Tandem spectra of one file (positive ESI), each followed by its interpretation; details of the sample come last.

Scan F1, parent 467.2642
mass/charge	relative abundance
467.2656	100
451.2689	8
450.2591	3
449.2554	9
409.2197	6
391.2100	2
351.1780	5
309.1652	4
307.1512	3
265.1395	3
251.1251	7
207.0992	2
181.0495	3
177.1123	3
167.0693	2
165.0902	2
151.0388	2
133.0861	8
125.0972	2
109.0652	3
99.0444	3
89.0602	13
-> Mass differences fit H2O to 449.2554. Low-mass fragments fit 133.0861 C6H13O3+, 109.0652 C7H9O+, 99.0444 C5H7O2+, 89.0602 C4H9O2+. Possible markers: 133.0861 (polyethylene glycol unit), 89.0602 (polyethylene glycol unit). RT = 2.9 min

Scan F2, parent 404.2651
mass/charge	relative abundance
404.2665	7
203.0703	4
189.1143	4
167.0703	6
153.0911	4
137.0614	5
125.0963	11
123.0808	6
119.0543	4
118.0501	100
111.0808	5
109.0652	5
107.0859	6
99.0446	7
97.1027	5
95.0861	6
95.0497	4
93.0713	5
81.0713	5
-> Best ion formula, uncertain: C20H38NO7+. This ion alone may not settle the call. Confidence 0.74. RT = 3.4 min.
Peak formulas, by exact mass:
  95.0497 = C6H7O+
  95.0861 = C7H11+
  99.0446 = C5H7O2+
  107.0859 = C8H11+
  109.0652 = C7H9O+
  111.0808 = C7H11O+
  118.0501 = C4H8NO3+
  153.0911 = C9H13O2+
  167.0703 = C9H11O3+
  203.0703 = C12H11O3+
  404.2665 = C20H38NO7+ precursor

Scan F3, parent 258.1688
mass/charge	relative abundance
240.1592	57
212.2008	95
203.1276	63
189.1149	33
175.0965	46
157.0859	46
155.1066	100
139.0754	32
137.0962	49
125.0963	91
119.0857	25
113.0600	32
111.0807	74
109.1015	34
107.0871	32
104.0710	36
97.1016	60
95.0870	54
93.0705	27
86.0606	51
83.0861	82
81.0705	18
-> Best ion formula, uncertain: C13H24NO4+. Confidence 0.77. RT = 3.2 min.
Peak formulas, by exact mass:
  81.0705 = C6H9+
  83.0861 = C6H11+
  86.0606 = C4H8NO+
  93.0705 = C7H9+
  97.1016 = C7H13+
  104.0710 = C4H10NO2+
  109.1015 = C8H13+
  111.0807 = C7H11O+
  113.0600 = C6H9O2+
  119.0857 = C9H11+
  137.0962 = C9H13O+
  139.0754 = C8H11O2+
  155.1066 = C9H15O2+
  157.0859 = C8H13O3+
  175.0965 = C8H15O4+ (C5H9N lost)
  189.1149 = C12H15NO+•
  203.1276 = C10H19O4+ (C3H5N lost)
  240.1592 = C13H22NO3+ (H2O lost)

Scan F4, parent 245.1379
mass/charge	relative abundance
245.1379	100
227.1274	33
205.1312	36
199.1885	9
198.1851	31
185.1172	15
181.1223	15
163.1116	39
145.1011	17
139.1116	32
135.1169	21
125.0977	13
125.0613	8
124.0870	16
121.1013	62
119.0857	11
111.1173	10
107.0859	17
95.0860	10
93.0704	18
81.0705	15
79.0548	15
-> C12H21O5+; most likely C12H20O5 as [M+H]+. No structure assigned. Confidence 0.89. RT = 2.9 min.
Ranked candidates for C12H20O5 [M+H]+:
  Pandangolide 1a, CC1CCCCCC(O)C(=O)C(O)CC(=O)O1, p=9%
  6-[5-(carboxymethyl)oxolan-2-yl]hexanoic acid, O=C(O)CCCCCC1CCC(CC(=O)O)O1, p=5%
  O=C(O)CCCCCCCC1OC(=O)CC1O, p=3%
  something else, p=83%
Peak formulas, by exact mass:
  79.0548 = C6H7+
  81.0705 = C6H9+
  93.0704 = C7H9+
  95.0860 = C7H11+
  107.0859 = C8H11+
  111.1173 = C8H15+
  119.0857 = C9H11+
  135.1169 = C10H15+
  139.1116 = C9H15O+
  145.1011 = C11H13+
  163.1116 = C11H15O+ (CH6O4 lost)
  181.1223 = C11H17O2+ (CH2O2 + H2O lost)
  185.1172 = C10H17O3+ (C2H4O2 lost)
  227.1274 = C12H19O4+ (H2O lost)
  245.1379 = C12H21O5+ precursor

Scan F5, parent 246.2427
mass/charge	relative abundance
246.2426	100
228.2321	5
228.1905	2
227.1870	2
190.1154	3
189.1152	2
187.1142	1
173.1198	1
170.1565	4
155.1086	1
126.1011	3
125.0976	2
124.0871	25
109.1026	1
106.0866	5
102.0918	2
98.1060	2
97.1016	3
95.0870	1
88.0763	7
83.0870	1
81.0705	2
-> Best ion formula, uncertain: C14H32NO2+. RT = 3.8 min

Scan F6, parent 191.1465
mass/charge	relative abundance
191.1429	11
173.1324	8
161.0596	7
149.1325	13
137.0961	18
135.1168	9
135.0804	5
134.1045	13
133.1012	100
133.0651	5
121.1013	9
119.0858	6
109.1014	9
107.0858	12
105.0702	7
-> Not annotated. RT = 3.2 min

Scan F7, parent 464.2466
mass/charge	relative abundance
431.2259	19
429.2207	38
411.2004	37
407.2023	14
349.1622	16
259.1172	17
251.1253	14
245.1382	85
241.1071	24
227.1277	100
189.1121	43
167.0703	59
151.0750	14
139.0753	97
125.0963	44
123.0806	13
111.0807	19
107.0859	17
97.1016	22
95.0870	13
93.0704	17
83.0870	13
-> Best ion formula, uncertain: C21H38NO10+. RT = 3.5 min.
Peak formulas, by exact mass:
  93.0704 = C7H9+
  97.1016 = C7H13+
  107.0859 = C8H11+
  111.0807 = C7H11O+
  139.0753 = C8H11O2+
  151.0750 = C9H11O2+
  167.0703 = C9H11O3+
  189.1121 = C9H17O4+
  227.1277 = C12H19O4+
  241.1071 = C12H17O5+
  245.1382 = C12H21O5+
  259.1172 = C12H19O6+
  411.2004 = C21H31O8+ (2 H2O + NH3 lost)

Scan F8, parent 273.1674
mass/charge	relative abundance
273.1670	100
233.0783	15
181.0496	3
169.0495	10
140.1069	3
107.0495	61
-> Low-mass fragments fit 140.1069 C8H14NO+. RT = 3.0 min

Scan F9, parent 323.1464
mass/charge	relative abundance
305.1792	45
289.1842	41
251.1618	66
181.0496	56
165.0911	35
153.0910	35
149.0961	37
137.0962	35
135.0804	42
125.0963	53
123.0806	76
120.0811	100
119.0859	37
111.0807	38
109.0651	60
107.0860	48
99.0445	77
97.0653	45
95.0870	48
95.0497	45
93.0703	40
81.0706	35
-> Low-mass fragments fit 149.0961 C10H13O+, 137.0962 C9H13O+, 120.0811 C8H10N+, 119.0859 C9H11+, 111.0807 C7H11O+, 109.0651 C7H9O+, 107.0860 C8H11+, 99.0445 C5H7O2+, 97.0653 C6H9O+, 95.0497 C6H7O+, 93.0703 C7H9+, 81.0706 C6H9+. Possible markers: 120.0811 (phenylalanine immonium). RT = 3.2 min

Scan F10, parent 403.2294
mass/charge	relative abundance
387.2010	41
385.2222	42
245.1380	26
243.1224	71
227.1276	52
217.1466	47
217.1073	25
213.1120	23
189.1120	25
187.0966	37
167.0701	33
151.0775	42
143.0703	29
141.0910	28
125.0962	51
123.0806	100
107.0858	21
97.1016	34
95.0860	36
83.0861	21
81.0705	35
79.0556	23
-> Low-mass fragments fit 143.0703 C7H11O3+, 141.0910 C8H13O2+, 107.0858 C8H11+, 97.1016 C7H13+, 95.0860 C7H11+, 83.0861 C6H11+, 81.0705 C6H9+. RT = 3.6 min

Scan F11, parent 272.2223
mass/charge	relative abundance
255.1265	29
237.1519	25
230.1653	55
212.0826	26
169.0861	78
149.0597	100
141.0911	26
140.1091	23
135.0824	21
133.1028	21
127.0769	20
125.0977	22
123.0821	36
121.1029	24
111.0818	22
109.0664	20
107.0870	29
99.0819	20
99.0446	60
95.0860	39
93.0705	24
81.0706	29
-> Low-mass fragments fit 141.0911 C8H13O2+, 99.0446 C5H7O2+, 95.0860 C7H11+, 81.0706 C6H9+. RT = 3.1 min

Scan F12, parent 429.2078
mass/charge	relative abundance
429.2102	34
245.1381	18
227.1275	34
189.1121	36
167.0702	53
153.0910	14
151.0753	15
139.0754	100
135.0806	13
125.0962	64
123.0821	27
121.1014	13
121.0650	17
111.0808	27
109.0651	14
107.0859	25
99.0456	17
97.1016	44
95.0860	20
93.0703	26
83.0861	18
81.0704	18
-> Formula candidates: C16H33N2O11+, score 0.69. If right, neutral C16H32N2O11, [M+H]+. If C16H33N2O11+: assigned ions: 245.1381 C12H21O5+, 227.1275 C12H19O4+, 189.1121 C9H17O4+, 167.0702 C9H11O3+, 153.0910 C9H13O2+, 151.0753 C9H11O2+, 139.0754 C8H11O2+, 121.0650 C8H9O+, 111.0808 C7H11O+, 109.0651 C7H9O+, 107.0859 C8H11+, 97.1016 C7H13+, 95.0860 C7H11+, 93.0703 C7H9+, 83.0861 C6H11+, 81.0704 C6H9+. RT = 3.5 min

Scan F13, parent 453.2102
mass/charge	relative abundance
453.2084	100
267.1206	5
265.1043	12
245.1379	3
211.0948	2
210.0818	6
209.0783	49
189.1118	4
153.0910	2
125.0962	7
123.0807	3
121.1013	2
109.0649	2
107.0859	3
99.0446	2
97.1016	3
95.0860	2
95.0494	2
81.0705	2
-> C21H34NaO9+; most likely C21H34O9 as [M+Na]+. No structure assigned. Confidence 0.88. RT = 3.8 min.
Peak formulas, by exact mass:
  81.0705 = C6H9+
  95.0494 = C6H7O+
  95.0860 = C7H11+
  97.1016 = C7H13+
  99.0446 = C5H7O2+
  107.0859 = C8H11+
  109.0649 = C7H9O+
  153.0910 = C9H13O2+
  189.1118 = C9H17O4+
  209.0783 = C9H14NaO4+
  211.0948 = C9H16NaO4+
  245.1379 = C12H21O5+
  265.1043 = C12H18NaO5+
  267.1206 = C12H20NaO5+
  453.2084 = C21H34NaO9+ precursor

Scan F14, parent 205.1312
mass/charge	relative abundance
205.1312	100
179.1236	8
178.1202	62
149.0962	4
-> Best ion formula, uncertain: C10H18N2NaO+. Confidence 0.85. RT = 2.9 min.
Peak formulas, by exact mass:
  149.0962 = C10H13O+ (H5N2Na lost)
  178.1202 = C9H17NNaO+ (HCN lost)
  205.1312 = C10H18N2NaO+ precursor

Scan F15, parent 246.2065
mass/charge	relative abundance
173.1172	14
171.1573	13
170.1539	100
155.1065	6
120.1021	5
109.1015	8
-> Best ion formula, uncertain: C13H28NO3+. Confidence 0.78. RT = 3.7 min.
Peak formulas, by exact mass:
  109.1015 = C8H13+
  120.1021 = C5H14NO2+
  170.1539 = C10H20NO+ (C3H8O2 lost)
  173.1172 = C9H17O3+ (C4H11N lost)

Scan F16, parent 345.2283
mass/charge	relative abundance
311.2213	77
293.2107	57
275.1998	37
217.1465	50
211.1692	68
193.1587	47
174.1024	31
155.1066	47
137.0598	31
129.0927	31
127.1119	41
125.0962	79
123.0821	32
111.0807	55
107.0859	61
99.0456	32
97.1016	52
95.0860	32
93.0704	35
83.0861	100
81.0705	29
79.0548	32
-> Low-mass fragments fit 174.1024 C10H12N3+, 155.1066 C9H15O2+, 127.1119 C8H15O+, 111.0807 C7H11O+, 107.0859 C8H11+, 97.1016 C7H13+, 95.0860 C7H11+, 93.0704 C7H9+, 83.0861 C6H11+, 81.0705 C6H9+, 79.0548 C6H7+. Formula candidates: C18H33O6+, score 0.15. RT = 3.4 min

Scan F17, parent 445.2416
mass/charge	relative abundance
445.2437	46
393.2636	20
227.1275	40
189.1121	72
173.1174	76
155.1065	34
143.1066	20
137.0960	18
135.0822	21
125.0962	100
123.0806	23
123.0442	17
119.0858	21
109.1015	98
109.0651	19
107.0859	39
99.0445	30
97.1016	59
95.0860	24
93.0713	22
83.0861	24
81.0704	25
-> C22H37O9+; most likely C22H36O9 as [M+H]+. No structure assigned. Confidence 0.72. RT = 3.7 min.
Peak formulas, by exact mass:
  81.0704 = C6H9+
  83.0861 = C6H11+
  95.0860 = C7H11+
  97.1016 = C7H13+
  99.0445 = C5H7O2+
  107.0859 = C8H11+
  109.0651 = C7H9O+
  109.1015 = C8H13+
  119.0858 = C9H11+
  123.0442 = C7H7O2+
  137.0960 = C9H13O+
  143.1066 = C8H15O2+
  155.1065 = C9H15O2+
  173.1174 = C9H17O3+
  189.1121 = C9H17O4+
  227.1275 = C12H19O4+
  445.2437 = C22H37O9+ precursor

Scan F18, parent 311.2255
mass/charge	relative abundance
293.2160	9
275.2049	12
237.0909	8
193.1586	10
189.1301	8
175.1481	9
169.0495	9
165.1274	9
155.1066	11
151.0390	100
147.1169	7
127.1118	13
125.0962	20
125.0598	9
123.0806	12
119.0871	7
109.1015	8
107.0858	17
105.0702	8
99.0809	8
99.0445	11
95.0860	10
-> Mass differences fit 2 H2O to 275.2049. Low-mass fragments fit 147.1169 C11H15+, 109.1015 C8H13+, 107.0858 C8H11+, 105.0702 C8H9+, 99.0809 C6H11O+, 99.0445 C5H7O2+, 95.0860 C7H11+. RT = 3.2 min

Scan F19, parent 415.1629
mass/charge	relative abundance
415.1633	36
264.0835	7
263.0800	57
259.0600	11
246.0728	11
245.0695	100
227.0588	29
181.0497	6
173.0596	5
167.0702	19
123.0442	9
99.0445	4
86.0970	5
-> Low-mass fragments fit 123.0442 C7H7O2+. Formula candidates: C23H24N2NaO4+, score 0.12. RT = 2.8 min

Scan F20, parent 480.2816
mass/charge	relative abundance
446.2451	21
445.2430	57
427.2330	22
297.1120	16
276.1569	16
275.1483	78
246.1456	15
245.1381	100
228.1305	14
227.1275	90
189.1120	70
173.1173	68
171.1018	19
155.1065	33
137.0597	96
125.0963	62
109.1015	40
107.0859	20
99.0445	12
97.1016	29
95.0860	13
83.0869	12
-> Best ion formula, uncertain: C22H42NO10+. RT = 3.8 min.
Peak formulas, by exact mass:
  95.0860 = C7H11+
  97.1016 = C7H13+
  99.0445 = C5H7O2+
  107.0859 = C8H11+
  109.1015 = C8H13+
  137.0597 = C8H9O2+
  155.1065 = C9H15O2+
  171.1018 = C9H15O3+
  173.1173 = C9H17O3+
  189.1120 = C9H17O4+
  227.1275 = C12H19O4+
  245.1381 = C12H21O5+
  275.1483 = C13H23O6+
  427.2330 = C22H35O8+ (2 H2O + NH3 lost)
  445.2430 = C22H37O9+ (H2O + NH3 lost)

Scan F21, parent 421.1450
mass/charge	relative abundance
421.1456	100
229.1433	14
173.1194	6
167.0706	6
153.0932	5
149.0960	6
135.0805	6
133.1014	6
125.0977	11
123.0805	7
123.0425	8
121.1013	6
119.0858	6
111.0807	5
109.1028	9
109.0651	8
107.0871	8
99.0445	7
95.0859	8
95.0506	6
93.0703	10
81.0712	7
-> Low-mass fragments fit 149.0960 C10H13O+, 133.1014 C10H13+, 119.0858 C9H11+, 111.0807 C7H11O+, 109.0651 C7H9O+, 99.0445 C5H7O2+, 95.0859 C7H11+, 93.0703 C7H9+. RT = 3.7 min

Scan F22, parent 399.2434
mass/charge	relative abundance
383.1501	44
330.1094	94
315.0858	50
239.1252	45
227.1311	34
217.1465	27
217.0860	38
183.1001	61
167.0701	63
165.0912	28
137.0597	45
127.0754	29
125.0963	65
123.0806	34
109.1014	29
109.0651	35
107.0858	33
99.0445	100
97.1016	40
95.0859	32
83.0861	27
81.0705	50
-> Low-mass fragments fit 127.0754 C7H11O2+, 109.1014 C8H13+, 109.0651 C7H9O+, 107.0858 C8H11+, 99.0445 C5H7O2+, 97.1016 C7H13+, 95.0859 C7H11+, 83.0861 C6H11+, 81.0705 C6H9+. RT = 3.6 min

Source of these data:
Species: Homo sapiens
Instrument: Q Exactive
Preparation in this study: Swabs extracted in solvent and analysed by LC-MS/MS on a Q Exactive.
Material: skin swab
Project: MS Group 3 through 3
Repository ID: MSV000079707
